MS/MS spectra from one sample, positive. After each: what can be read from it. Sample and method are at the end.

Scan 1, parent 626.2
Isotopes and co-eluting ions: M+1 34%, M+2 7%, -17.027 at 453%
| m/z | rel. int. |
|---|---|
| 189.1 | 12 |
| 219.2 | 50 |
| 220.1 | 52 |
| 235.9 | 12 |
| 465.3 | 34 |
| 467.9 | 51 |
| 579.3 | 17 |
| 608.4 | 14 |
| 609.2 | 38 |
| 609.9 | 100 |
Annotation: Ion formula probably C29H40NO14+. This spectrum alone may not be enough to confirm it. RT = 46.0 min Energy setting: 35.

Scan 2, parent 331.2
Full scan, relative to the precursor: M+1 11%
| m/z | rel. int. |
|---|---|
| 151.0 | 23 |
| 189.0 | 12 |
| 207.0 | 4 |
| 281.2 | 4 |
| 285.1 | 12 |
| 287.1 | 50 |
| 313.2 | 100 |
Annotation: Ion formula probably C19H23O5+. This spectrum alone may not be enough to confirm it. RT = 45.8 min Energy setting: 35.

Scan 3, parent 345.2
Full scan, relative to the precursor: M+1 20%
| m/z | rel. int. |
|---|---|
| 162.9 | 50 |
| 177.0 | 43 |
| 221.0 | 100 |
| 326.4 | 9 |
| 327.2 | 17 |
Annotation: Ion formula probably C20H25O5+. This spectrum alone may not be enough to confirm it. RT = 45.7 min Energy setting: 35.

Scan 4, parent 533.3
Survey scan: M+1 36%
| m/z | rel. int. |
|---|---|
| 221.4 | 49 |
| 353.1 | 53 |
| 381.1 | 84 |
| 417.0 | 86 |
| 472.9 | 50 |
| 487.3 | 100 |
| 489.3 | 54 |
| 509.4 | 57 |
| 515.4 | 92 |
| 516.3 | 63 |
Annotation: Ion formula probably C26H45O11+. This spectrum alone may not be enough to confirm it. RT = 44.8 min Energy setting: 35.

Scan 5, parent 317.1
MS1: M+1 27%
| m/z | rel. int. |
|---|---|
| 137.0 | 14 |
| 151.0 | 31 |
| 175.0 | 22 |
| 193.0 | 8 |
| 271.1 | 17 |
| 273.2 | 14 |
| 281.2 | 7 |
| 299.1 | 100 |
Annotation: Ion formula probably C18H21O5+. This spectrum alone may not be enough to confirm it. RT = 44.6 min Energy setting: 35.

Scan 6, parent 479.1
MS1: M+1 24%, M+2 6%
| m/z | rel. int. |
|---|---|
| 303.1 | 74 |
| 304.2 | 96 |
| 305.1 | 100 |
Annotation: Ion formula probably C21H19O13+. This spectrum alone may not be enough to confirm it. RT = 44.4 min Energy setting: 35.

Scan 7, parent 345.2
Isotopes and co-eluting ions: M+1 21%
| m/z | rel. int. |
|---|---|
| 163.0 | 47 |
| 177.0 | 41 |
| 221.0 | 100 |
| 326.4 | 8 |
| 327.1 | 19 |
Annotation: Ion formula probably C20H25O5+. This spectrum alone may not be enough to confirm it. RT = 45.9 min Energy setting: 35.

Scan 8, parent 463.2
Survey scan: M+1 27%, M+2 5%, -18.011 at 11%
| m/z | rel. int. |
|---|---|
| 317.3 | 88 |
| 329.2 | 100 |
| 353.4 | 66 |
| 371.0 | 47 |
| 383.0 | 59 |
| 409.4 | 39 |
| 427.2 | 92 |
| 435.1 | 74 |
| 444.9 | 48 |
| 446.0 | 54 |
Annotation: Ion formula probably C24H31O9+. This spectrum alone may not be enough to confirm it. RT = 44.6 min Energy setting: 35.

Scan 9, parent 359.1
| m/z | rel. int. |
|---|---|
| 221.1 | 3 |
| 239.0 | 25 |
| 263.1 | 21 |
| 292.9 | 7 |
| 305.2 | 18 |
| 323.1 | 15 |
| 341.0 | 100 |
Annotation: Ion formula probably C16H23O9+. This spectrum alone may not be enough to confirm it. RT = 45.2 min Energy setting: 35.

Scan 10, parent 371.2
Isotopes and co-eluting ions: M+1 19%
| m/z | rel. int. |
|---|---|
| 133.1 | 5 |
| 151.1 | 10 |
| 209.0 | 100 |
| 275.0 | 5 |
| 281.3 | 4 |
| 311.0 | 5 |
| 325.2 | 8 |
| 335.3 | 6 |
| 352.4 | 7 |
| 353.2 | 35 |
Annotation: Ion formula probably C19H31O7+. This spectrum alone may not be enough to confirm it. RT = 45.5 min Energy setting: 35.

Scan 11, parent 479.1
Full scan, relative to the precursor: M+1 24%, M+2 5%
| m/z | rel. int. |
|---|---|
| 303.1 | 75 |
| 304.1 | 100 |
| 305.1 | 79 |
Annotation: Ion formula probably C21H19O13+. This spectrum alone may not be enough to confirm it. Estimated probability 0.58. RT = 44.3 min Energy setting: 35.
Structure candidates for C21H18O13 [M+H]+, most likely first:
- Quercetin-3-O-glucuronide, O=C(O)C1OC(Oc2c(-c3ccc(O)c(O)c3)oc3cc(O)cc(O)c3c2=O)C(O)C(O)C1O 33%
- other 67%

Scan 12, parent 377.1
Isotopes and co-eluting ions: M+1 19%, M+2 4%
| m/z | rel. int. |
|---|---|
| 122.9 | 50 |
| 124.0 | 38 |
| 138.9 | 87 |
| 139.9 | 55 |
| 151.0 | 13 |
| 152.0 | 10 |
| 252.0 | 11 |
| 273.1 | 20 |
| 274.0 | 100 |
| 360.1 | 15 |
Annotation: Ion formula probably C18H17O9+. This spectrum alone may not be enough to confirm it. RT = 44.2 min Energy setting: 35.

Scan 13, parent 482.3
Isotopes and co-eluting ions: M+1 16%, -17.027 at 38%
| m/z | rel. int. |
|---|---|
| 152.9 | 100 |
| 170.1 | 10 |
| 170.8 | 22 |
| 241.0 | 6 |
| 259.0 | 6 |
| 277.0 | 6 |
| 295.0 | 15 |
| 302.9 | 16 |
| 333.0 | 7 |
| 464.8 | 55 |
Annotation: Ion formula probably C21H40NO11+. This spectrum alone may not be enough to confirm it. RT = 43.8 min Energy setting: 35.

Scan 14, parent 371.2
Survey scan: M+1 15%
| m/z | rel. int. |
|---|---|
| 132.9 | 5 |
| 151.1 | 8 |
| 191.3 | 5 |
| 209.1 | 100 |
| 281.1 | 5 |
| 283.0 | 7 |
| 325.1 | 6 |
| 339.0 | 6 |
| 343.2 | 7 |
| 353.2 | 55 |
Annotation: Ion formula probably C19H31O7+. This spectrum alone may not be enough to confirm it. RT = 45.4 min Energy setting: 35.

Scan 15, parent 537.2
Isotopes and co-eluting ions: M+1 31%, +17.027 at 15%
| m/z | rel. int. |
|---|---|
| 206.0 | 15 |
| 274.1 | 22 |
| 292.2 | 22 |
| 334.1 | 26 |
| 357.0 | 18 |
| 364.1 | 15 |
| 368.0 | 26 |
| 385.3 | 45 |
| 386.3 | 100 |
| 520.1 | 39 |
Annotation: Ion formula probably C26H33O12+. This spectrum alone may not be enough to confirm it. RT = 46.0 min Energy setting: 35.

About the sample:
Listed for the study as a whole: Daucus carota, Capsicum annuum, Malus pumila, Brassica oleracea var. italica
Instrument: LTQ-FT (Thermo Fisher Scientific)
This injection: tissue: fruit; isolate: KDRI2022_SE62_KP015; organism: Fragaria x ananassa
Dataset: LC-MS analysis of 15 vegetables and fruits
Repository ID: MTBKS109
